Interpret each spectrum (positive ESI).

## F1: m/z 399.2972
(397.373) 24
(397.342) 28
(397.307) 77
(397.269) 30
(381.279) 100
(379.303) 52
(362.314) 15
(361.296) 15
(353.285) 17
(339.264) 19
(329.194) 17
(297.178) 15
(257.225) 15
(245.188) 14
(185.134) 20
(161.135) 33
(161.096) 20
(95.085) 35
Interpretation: Low-mass fragments fit 95.085 C7H11+. It comes off at 410 s.

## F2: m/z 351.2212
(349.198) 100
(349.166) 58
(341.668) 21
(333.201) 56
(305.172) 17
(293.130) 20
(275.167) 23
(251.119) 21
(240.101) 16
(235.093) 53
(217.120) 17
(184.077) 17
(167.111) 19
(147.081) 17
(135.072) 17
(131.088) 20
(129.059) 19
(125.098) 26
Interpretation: No annotation. It comes off at 197 s.

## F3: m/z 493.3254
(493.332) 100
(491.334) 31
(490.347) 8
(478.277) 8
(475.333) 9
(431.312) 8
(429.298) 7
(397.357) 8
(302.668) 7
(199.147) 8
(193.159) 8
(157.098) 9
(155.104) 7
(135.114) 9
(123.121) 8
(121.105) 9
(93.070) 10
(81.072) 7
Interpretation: Low-mass fragments fit 93.070 C7H9+. It comes off at 378 s.

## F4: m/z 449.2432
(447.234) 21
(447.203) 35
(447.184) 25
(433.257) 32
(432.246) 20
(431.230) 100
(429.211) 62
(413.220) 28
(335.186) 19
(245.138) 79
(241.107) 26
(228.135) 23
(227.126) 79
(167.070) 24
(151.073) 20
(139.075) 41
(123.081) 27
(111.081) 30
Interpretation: Neutral losses: 2 H2O to 413.220. Low-mass fragments fit 167.070 C9H11O3+, 111.081 C7H11O+. It comes off at 217 s.

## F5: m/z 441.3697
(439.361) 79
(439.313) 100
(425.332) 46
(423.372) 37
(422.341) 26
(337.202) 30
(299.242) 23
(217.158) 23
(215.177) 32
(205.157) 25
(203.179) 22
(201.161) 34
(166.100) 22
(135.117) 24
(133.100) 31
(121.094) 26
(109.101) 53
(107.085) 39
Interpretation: Low-mass fragments fit 135.117 C10H15+, 109.101 C8H13+, 107.085 C8H11+. It comes off at 398 s.

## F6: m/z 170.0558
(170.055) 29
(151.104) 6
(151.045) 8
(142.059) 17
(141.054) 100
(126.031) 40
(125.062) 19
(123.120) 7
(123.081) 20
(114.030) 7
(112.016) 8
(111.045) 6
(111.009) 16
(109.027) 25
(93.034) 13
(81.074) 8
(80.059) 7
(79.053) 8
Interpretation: Unassigned. It comes off at 99 s.

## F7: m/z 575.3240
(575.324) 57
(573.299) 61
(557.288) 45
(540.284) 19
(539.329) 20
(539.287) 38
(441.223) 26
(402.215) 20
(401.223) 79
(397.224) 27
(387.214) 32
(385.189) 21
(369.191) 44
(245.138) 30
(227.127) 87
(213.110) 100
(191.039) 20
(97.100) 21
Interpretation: Low-mass fragments fit 97.100 C7H13+. It comes off at 281 s.

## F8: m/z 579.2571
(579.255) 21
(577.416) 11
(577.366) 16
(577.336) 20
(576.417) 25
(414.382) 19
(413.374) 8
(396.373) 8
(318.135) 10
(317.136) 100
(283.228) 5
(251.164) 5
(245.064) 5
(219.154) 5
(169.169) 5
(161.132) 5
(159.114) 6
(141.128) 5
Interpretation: Low-mass fragments fit 161.132 C12H17+, 141.128 C9H17O+. It comes off at 400 s.

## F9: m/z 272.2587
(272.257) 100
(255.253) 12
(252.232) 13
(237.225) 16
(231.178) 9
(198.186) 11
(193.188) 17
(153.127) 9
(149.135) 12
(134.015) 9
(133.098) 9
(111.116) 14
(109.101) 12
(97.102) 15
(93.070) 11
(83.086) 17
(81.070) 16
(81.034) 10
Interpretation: Ion formula probably C16H34NO2+. It comes off at 380 s.

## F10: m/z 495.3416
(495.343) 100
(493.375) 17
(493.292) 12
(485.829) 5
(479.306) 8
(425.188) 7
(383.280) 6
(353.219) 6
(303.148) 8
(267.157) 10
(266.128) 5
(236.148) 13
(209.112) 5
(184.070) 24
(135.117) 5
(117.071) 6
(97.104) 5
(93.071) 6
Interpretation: Low-mass fragments fit 135.117 C10H15+. It comes off at 359 s.

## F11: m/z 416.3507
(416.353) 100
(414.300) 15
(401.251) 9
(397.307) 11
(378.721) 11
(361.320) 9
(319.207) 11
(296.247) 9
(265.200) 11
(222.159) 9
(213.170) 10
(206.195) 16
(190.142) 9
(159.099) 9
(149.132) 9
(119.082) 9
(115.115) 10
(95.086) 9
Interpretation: Ion formula probably C27H46NO2+. This scan alone may not settle the call. It comes off at 362 s.

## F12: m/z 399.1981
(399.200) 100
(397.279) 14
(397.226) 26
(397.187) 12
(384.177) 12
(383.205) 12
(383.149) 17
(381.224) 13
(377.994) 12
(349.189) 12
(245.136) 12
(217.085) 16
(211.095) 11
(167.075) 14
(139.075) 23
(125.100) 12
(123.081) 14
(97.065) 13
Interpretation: Low-mass fragments fit 123.081 C8H11O+, 97.065 C6H9O+. It comes off at 210 s.

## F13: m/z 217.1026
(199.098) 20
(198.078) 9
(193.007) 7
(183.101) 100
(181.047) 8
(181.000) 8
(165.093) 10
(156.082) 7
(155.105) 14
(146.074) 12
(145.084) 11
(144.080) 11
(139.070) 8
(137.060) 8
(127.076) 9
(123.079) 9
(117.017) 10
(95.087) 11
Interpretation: Low-mass fragments fit 127.076 C7H11O2+. It comes off at 90 s.

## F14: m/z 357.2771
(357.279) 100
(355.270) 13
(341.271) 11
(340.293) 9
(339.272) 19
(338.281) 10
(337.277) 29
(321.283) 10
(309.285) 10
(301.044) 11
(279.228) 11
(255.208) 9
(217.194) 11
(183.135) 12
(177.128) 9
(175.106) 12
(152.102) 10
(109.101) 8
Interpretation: Low-mass fragments fit 109.101 C8H13+. It comes off at 379 s.

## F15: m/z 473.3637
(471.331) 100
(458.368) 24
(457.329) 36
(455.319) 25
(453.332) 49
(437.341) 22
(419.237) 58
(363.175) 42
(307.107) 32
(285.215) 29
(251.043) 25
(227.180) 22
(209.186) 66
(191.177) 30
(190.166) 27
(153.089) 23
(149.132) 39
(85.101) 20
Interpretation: Ion formula probably C30H49O4+. Much of the strong signal is not assigned to this ion. It comes off at 409 s.

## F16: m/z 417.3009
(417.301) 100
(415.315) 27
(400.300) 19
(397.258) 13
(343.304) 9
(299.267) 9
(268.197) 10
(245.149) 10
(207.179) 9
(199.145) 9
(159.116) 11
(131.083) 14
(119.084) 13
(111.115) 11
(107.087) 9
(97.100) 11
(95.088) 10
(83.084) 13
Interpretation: Not annotated. It comes off at 388 s.

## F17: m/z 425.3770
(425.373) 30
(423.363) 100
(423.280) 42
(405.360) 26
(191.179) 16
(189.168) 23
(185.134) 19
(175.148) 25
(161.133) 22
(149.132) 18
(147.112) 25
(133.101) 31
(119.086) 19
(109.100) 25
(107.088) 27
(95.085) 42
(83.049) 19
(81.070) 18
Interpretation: Ion formula probably C30H49O+. It comes off at 405 s.

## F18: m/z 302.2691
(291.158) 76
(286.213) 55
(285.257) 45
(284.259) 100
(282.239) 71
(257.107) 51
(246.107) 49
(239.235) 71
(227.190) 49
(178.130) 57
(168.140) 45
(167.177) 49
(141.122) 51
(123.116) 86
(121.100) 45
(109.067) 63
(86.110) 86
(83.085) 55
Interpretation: The ion is C17H36NO3+. It comes off at 363 s.

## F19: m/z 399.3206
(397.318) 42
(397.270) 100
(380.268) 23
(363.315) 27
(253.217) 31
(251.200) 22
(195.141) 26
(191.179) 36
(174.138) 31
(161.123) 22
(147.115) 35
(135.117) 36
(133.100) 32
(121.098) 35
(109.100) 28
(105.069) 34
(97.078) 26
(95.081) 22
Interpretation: Low-mass fragments fit 135.117 C10H15+, 133.100 C10H13+, 109.100 C8H13+. It comes off at 395 s.

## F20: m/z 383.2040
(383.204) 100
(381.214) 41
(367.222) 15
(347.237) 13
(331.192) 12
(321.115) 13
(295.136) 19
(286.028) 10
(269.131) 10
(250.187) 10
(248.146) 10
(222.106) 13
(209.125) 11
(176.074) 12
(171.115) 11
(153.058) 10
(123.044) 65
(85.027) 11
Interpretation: Low-mass fragments fit 123.044 C7H7O2+. It comes off at 206 s.

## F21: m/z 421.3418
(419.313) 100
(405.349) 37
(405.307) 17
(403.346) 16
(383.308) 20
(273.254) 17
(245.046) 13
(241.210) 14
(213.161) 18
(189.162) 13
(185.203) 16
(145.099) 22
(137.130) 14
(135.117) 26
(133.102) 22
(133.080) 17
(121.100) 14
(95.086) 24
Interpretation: Low-mass fragments fit 135.117 C10H15+, 121.100 C9H13+, 95.086 C7H11+. It comes off at 411 s.

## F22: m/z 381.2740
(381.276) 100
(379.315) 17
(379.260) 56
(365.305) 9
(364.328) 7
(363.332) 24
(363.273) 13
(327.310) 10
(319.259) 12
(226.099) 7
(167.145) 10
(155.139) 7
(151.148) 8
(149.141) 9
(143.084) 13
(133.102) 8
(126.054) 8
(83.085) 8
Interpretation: Low-mass fragments fit 151.148 C11H19+, 83.085 C6H11+. It comes off at 410 s.

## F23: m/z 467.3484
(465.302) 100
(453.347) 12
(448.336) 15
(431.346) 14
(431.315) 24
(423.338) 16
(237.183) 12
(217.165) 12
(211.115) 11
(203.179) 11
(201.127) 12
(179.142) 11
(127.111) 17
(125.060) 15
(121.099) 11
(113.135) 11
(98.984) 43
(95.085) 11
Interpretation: Low-mass fragments fit 127.111 C8H15O+, 125.060 C7H9O2+, 95.085 C7H11+. It comes off at 404 s.

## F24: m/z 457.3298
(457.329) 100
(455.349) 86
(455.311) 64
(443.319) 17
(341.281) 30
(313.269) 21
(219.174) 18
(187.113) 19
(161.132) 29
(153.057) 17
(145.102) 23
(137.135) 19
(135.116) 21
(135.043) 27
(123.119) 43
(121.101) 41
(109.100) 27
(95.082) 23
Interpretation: Low-mass fragments fit 161.132 C12H17+, 121.101 C9H13+, 109.100 C8H13+. It comes off at 408 s.

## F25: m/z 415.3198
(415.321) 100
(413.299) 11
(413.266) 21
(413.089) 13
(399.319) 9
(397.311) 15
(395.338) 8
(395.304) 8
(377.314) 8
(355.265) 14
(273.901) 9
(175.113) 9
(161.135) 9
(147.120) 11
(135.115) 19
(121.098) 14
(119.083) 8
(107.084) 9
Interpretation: Ion formula probably C27H43O3+. It comes off at 366 s.
